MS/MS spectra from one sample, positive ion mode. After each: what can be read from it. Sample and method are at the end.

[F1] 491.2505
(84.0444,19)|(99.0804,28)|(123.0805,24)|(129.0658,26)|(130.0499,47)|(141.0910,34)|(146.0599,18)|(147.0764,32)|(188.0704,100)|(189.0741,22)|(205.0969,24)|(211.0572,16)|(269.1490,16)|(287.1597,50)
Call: Likely formula C24H34N4O7 ([M+H]+, ion C24H35N4O7+). Likely class: Carboxylic acids and derivatives. Confidence 0.80. Retention time: 1.0 min.
Fragment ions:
  287.1597: C13H23N2O5+
  269.1490: C13H21N2O4+
  211.0572: C5H11N2O7+
  205.0969: C11H13N2O2+
  188.0704: C11H10NO2+
  147.0764: C5H11N2O3+
  146.0599: C9H8NO+
  141.0910: C8H13O2+
  130.0499: C5H8NO3+
  129.0658: C5H9N2O2+
  123.0805: C8H11O+
  99.0804: C6H11O+
  84.0444: C4H6NO+

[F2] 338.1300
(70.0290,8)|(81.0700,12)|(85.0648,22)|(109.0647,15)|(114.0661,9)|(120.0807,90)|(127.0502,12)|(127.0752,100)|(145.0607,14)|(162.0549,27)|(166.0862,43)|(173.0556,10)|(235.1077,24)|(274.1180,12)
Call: By mass alone: 173.0556 C6H9N2O4+, 145.0607 C5H9N2O3+, 127.0502 C5H7N2O2+, 120.0807 C8H10N+, 114.0661 C4H8N3O+, 85.0648 C5H9O+, 81.0700 C6H9+, 70.0290 C3H4NO+. Often a marker: 120.0807 (phenylalanine immonium); isomers are possible. Retention time: 1.0 min.

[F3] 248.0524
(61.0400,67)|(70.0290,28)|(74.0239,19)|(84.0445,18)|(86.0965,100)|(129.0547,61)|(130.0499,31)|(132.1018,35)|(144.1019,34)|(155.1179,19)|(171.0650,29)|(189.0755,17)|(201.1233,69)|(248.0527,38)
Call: By mass alone: 130.0499 C5H8NO3+, 129.0547 C6H9O3+, 84.0445 C4H6NO+, 74.0239 C2H4NO2+, 70.0290 C3H4NO+. Often a marker: 84.0445 (glutamate or glutamine fragment); isomers are possible. Retention time: 1.0 min.

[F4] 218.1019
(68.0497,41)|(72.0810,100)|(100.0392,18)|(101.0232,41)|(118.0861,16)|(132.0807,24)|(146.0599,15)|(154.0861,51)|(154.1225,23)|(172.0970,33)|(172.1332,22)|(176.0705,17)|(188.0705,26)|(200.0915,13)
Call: Tentatively 2-(3-carboxypropanoylamino)-3-methylbutanoic acid, CC(C)C(NC(=O)CCC(=O)O)C(=O)O (C9H15NO5, [M+H]+). Likely class: Carboxylic acids and derivatives. Confidence 0.67. Retention time: 1.0 min.
Structure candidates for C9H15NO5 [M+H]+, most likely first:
  0.67 2-(3-carboxypropanoylamino)-3-methylbutanoic acid, CC(C)C(NC(=O)CCC(=O)O)C(=O)O
  0.04 N-(3-carboxypropanoyl)-norvaline, CCCC(NC(=O)CCC(=O)O)C(=O)O
  0.29 not listed
Fragment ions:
  200.0915: C9H14NO4+ (loss of H2O)
  172.0970: C8H14NO3+ (loss of CH2O2)
  154.0861: C8H12NO2+ (loss of CH2O2 + H2O)
  146.0599: C9H8NO+ (loss of H8O4)
  118.0861: C5H12NO2+
  101.0232: C4H5O3+
  100.0392: C4H6NO2+
  72.0810: C4H10N+
  68.0497: C4H6N+

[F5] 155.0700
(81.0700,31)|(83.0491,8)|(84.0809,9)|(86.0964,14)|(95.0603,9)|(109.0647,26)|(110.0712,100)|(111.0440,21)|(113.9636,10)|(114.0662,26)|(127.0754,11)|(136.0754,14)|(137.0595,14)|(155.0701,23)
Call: Precursor loses H2O to 137.0595, CO to 127.0754, CH2O2 to 109.0647, C2H2O3 to 81.0700. By mass alone: 127.0754 C7H11O2+, 114.0662 C4H8N3O+, 110.0712 C5H8N3+, 95.0603 C5H7N2+, 81.0700 C6H9+. Often a marker: 110.0712 (histidine immonium); isomers are possible. Retention time: 1.0 min.

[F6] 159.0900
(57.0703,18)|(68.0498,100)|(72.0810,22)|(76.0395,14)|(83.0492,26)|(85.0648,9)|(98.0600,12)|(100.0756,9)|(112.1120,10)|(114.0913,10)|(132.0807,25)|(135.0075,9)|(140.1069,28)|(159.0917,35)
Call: Likely formula C10H10N2 ([M+H]+, ion C10H11N2+). Retention time: 1.0 min.

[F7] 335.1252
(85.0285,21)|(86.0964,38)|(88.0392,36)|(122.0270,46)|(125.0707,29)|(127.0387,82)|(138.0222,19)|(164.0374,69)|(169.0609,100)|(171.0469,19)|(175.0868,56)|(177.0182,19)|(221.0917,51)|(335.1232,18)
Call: Reads as calcium adduct ion (CaC13H24N2O4Na+). Confidence 0.52. Retention time: 1.0 min.

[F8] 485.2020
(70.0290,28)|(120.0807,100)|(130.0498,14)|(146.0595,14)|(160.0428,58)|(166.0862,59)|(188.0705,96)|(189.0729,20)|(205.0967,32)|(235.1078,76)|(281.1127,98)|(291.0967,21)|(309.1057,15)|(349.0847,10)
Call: Likely formula C24H28N4O7 ([M+H]+, ion C24H29N4O7+). Confidence 0.77. Retention time: 1.0 min.
Structure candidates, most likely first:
  0.06 NC(Cc1ccccc1)C(=O)NCC(=O)NC(CC(=O)O)C(=O)NC(Cc1ccccc1)C(=O)O as [M+H]+ (in silico)
  0.05 O=C(O)CC(NC(Cc1c[nH]c2ccccc12)C(=O)O)C(=O)NC(Cc1ccccc1)C(=O)O as [M+NH4]+ (in silico)
  0.89 not listed
Fragment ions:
  291.0967: C14H15N2O5+
  281.1127: C13H17N2O5+
  235.1078: C12H15N2O3+
  205.0967: C11H13N2O2+
  188.0705: C11H10NO2+
  166.0862: C9H12NO2+
  146.0595: C9H8NO+
  130.0498: C5H8NO3+
  120.0807: C8H10N+
  70.0290: C3H4NO+

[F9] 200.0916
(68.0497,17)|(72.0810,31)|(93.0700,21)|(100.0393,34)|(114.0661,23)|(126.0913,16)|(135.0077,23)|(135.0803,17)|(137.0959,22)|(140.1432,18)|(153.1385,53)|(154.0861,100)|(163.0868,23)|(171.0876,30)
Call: Ion formula C9H14NO4+; adduct and structure open. Retention time: 1.0 min.

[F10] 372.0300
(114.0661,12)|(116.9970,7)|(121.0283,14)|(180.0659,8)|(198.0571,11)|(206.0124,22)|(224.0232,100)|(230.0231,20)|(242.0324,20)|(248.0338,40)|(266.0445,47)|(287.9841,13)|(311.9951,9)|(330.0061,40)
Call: By mass alone: 114.0661 C4H8N3O+. Retention time: 1.0 min.

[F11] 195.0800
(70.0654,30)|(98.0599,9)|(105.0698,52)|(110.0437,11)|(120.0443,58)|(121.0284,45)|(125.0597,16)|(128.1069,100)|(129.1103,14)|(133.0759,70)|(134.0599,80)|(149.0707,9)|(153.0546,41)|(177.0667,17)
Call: By mass alone: 105.0698 C8H9+, 70.0654 C4H8N+. Often a marker: 70.0654 (proline immonium); isomers are possible. Retention time: 1.1 min.

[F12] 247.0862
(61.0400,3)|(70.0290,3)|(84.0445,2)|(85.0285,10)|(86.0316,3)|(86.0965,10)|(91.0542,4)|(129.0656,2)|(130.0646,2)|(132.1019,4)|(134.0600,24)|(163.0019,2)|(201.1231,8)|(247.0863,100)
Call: Ion formula C16H11N2O+; adduct and structure open. This ion alone may not settle the call. Retention time: 1.1 min.

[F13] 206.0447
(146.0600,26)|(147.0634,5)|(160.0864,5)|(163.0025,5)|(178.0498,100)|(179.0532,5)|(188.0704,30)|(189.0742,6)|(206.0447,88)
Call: Likely xanthurenic acid, O=C(O)c1cc(O)c2cccc(O)c2n1 (C10H7NO4, [M+H]+). Likely class: Quinolines and derivatives. Confidence 0.75. Retention time: 1.1 min.
Structure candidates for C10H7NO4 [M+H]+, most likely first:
  0.75 xanthurenic acid, O=C(O)c1cc(O)c2cccc(O)c2n1
  0.25 not listed
Fragment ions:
  206.0447: C10H8NO4+ precursor
  178.0498: C9H8NO3+ (loss of CO)

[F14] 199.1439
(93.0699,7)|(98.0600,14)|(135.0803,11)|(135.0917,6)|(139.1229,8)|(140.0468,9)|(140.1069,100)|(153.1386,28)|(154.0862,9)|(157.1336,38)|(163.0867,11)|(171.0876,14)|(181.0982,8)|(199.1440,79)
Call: Likely formula C10H18N2O2 ([M+H]+, ion C10H19N2O2+). Confidence 0.76. Retention time: 1.1 min.
Fragment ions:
  199.1440: C10H19N2O2+ precursor
  157.1336: C8H17N2O+ (loss of C2H2O)
  154.0862: C8H12NO2+ (loss of C2H7N)
  153.1386: C9H17N2+ (loss of CH2O2)
  140.1069: C8H14NO+ (loss of C2H5NO)
  139.1229: C8H15N2+ (loss of C2H4O2)
  135.0917: C8H11N2+ (loss of C2H8O2)
  135.0803: C9H11O+ (loss of CH8N2O)
  98.0600: C5H8NO+
  93.0699: C7H9+

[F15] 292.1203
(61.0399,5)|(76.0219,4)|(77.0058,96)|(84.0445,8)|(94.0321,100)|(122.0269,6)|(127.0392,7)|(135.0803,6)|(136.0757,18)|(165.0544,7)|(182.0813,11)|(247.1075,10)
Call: Ranked ion formulas (unconfirmed): C12H22NO5S+, score 0.64. The first would be C12H21NO5S as [M+H]+. If C12H22NO5S+: peaks explained: 182.0813 C9H12NO3+, 165.0544 C9H9O3+, 136.0757 C8H10NO+, 135.0803 C9H11O+, 127.0392 C6H7O3+, 122.0269 C3H8NO2S+, 94.0321 C2H8NOS+, 84.0445 C4H6NO+, 77.0058 C2H5OS+, 76.0219 C2H6NS+. Retention time: 1.1 min.

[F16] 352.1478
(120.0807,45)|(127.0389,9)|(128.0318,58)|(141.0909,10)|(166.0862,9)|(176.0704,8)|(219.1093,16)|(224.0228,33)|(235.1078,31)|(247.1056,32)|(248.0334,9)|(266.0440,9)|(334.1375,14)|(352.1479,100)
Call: Likely formula C14H23N3O6 ([M+Na]+, ion C14H23N3NaO6+). Confidence 0.90. Retention time: 1.1 min.
Fragment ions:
  352.1479: C14H23N3NaO6+ precursor
  334.1375: C14H21N3NaO5+ (loss of H2O)
  247.1056: C11H16N2NaO3+
  235.1078: C12H15N2O3+
  219.1093: C10H16N2NaO2+
  176.0704: C10H10NO2+
  166.0862: C9H12NO2+
  141.0909: C8H13O2+
  128.0318: C3H7NNaO3+
  127.0389: C6H7O3+
  120.0807: C8H10N+

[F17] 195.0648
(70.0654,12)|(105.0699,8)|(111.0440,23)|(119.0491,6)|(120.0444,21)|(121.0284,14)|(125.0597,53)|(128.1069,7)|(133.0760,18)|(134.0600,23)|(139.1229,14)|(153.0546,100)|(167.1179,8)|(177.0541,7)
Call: Precursor loses C2H2O to 153.0546. By mass alone: 125.0597 C7H9O2+, 105.0699 C8H9+. Retention time: 1.1 min.

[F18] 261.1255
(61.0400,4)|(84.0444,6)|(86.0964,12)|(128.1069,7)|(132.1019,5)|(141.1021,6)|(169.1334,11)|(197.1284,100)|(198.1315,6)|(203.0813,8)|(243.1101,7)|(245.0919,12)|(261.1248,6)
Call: Likely formula C11H20N2O3S ([M+H]+, ion C11H21N2O3S+). Confidence 0.72. Retention time: 1.1 min.
Fragment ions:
  261.1248: C11H21N2O3S+ precursor
  197.1284: C10H17N2O2+ (loss of CH4OS)
  169.1334: C9H17N2O+ (loss of C2H4O2S)
  141.1021: C7H13N2O+
  132.1019: C6H14NO2+
  128.1069: C7H14NO+
  86.0964: C5H12N+
  84.0444: C4H6NO+

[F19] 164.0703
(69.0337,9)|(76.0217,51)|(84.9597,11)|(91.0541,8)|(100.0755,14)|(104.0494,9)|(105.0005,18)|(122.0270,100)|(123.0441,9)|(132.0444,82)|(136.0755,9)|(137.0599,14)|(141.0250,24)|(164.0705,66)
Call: Likely formula C9H9NO2 ([M+H]+, ion C9H10NO2+). Much of the strong signal is not assigned to this ion. Retention time: 1.1 min.

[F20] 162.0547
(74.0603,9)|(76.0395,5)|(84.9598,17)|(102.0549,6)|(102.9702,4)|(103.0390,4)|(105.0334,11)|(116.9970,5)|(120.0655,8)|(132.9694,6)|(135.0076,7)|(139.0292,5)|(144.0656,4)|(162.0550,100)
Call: Best ion formula, uncertain: C9H8NO2+. Retention time: 1.1 min.

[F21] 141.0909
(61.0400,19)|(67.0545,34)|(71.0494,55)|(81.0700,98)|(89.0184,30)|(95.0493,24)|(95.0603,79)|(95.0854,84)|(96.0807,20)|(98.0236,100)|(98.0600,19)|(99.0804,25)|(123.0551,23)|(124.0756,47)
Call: Ion formula C8H13O2+; adduct and structure open. Retention time: 1.1 min.

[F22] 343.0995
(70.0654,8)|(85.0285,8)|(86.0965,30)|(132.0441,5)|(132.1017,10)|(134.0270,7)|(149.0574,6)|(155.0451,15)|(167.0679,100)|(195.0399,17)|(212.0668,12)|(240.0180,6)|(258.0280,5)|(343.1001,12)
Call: Precursor loses C6H8O6 to 167.0679. By mass alone: 155.0451 C6H7N2O3+, 86.0965 C5H12N+, 85.0285 C4H5O2+, 70.0654 C4H8N+. Retention time: 1.1 min.

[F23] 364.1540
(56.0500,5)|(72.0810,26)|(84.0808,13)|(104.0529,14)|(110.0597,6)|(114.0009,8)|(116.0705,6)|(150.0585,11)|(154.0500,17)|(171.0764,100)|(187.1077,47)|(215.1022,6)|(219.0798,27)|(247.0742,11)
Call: [M+H]+ of C14H25N3O6S; a weak lead is Asp-Met-Val, CSCCC(NC(=O)C(N)CC(=O)O)C(=O)NC(C(=O)O)C(C)C or something close to it. Likely class: Carboxylic acids and derivatives. Confidence 0.50. Retention time: 1.2 min.
Structure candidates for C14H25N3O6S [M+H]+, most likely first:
  0.15 Asp-Met-Val, CSCCC(NC(=O)C(N)CC(=O)O)C(=O)NC(C(=O)O)C(C)C
  0.85 not listed
Fragment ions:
  247.0742: C9H15N2O4S+
  219.0798: C8H15N2O3S+
  215.1022: C9H15N2O4+
  187.1077: C8H15N2O3+
  171.0764: C7H11N2O3+
  154.0500: C7H8NO3+
  150.0585: C5H12NO2S+
  116.0705: C5H10NO2+
  114.0009: C4H4NOS+
  110.0597: C6H8NO+
  104.0529: C4H10NS+
  84.0808: C5H10N+
  72.0810: C4H10N+
  56.0500: C3H6N+

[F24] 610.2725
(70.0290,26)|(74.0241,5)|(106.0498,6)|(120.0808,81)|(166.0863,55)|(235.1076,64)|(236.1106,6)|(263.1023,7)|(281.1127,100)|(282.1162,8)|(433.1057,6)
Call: Likely formula C27H39N5O11 ([M+H]+, ion C27H40N5O11+). Confidence 0.86. Retention time: 1.2 min.
Fragment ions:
  281.1127: C13H17N2O5+
  263.1023: C13H15N2O4+
  235.1076: C12H15N2O3+
  166.0863: C9H12NO2+
  120.0808: C8H10N+
  106.0498: C3H8NO3+
  74.0241: C2H4NO2+
  70.0290: C3H4NO+

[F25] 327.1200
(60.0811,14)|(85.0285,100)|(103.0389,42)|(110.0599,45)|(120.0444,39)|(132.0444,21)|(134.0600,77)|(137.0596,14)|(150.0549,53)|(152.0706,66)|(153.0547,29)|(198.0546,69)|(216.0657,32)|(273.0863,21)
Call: Likely formula C14H18N2O7 ([M+H]+, ion C14H19N2O7+). Confidence 0.80. Retention time: 1.2 min.
Fragment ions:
  273.0863: C14H13N2O4+ (loss of 3 H2O)
  216.0657: C12H10NO3+
  198.0546: C12H8NO2+
  153.0547: C8H9O3+
  152.0706: C8H10NO2+
  150.0549: C8H8NO2+
  137.0596: C8H9O2+
  134.0600: C8H8NO+
  132.0444: C8H6NO+
  120.0444: C7H6NO+
  110.0599: C6H8NO+
  103.0389: C4H7O3+
  85.0285: C4H5O2+
  60.0811: C3H10N+

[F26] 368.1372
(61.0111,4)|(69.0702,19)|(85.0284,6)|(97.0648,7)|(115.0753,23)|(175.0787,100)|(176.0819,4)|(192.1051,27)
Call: Precursor loses C6H8O6 to 192.1051. Ranked ion formulas (unconfirmed): C14H26NO8S+, score 0.55. If C14H26NO8S+: main product ions: 192.1051 C8H18NO2S+, 175.0787 C8H15O2S+, 115.0753 C6H11O2+, 97.0648 C6H9O+, 85.0284 C4H5O2+, 69.0702 C5H9+, 61.0111 C2H5S+. Retention time: 1.2 min.

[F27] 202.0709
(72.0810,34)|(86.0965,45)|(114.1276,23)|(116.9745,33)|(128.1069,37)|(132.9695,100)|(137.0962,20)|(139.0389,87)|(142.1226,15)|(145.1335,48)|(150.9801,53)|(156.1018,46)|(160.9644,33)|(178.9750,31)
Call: Best ion formula, uncertain: C8H12NO5+. This ion alone may not settle the call. Much of the strong signal is not assigned to this ion. Retention time: 1.2 min.

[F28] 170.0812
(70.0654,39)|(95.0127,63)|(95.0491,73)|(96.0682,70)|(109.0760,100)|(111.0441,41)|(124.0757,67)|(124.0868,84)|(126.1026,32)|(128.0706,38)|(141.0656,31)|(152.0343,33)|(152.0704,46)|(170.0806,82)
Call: Ion formula C8H12NO3+; adduct and structure open. Confidence 0.99. Retention time: 1.2 min.
Structure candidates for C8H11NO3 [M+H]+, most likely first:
  0.11 2-[[(2E,4E)-hexa-2,4-dienoyl]amino]acetic acid, CC=CC=CC(=O)NCC(=O)O (in silico)
  0.89 not listed
Fragment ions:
  170.0806: C8H12NO3+ precursor
  152.0704: C8H10NO2+ (loss of H2O)
  128.0706: C6H10NO2+ (loss of C2H2O)
  124.0757: C7H10NO+ (loss of CH2O2)
  111.0441: C6H7O2+ (loss of C2H5NO)
  95.0491: C6H7O+ (loss of C2H5NO2)
  95.0127: C5H3O2+ (loss of C3H9NO)
  70.0654: C4H8N+

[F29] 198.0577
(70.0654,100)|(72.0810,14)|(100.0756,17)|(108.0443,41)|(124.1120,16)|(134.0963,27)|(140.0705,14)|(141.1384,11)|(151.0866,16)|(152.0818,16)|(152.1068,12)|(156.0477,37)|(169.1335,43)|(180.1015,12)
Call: Tentatively N-(4-hydroxy-3-methylsulfanylphenyl)acetamide, CSc1cc(NC(C)=O)ccc1O (C9H11NO2S, [M+H]+). This scan alone may not settle the call. Confidence 0.61. Retention time: 1.2 min.
Structure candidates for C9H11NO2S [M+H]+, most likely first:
  0.61 N-(4-hydroxy-3-methylsulfanylphenyl)acetamide, CSc1cc(NC(C)=O)ccc1O
  0.39 not listed
Fragment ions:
  156.0477: C7H10NOS+ (loss of C2H2O)
  140.0705: C7H10NO2+ (loss of C2H2S)
  134.0963: C9H12N+ (loss of O2S)
  108.0443: C6H6NO+ (loss of C3H6OS)
  100.0756: C5H10NO+ (loss of C4H2OS)
  70.0654: C4H8N+

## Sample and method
Sample origin: Homo sapiens
Instrument: Q Exactive
Preparation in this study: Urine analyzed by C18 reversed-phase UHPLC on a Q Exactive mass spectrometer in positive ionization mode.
Sample: material: urine; method: C18 RP-UHPLC positive mode, Q Exactive; clinical group: healthy
Dataset: SEED Grants - - Urine
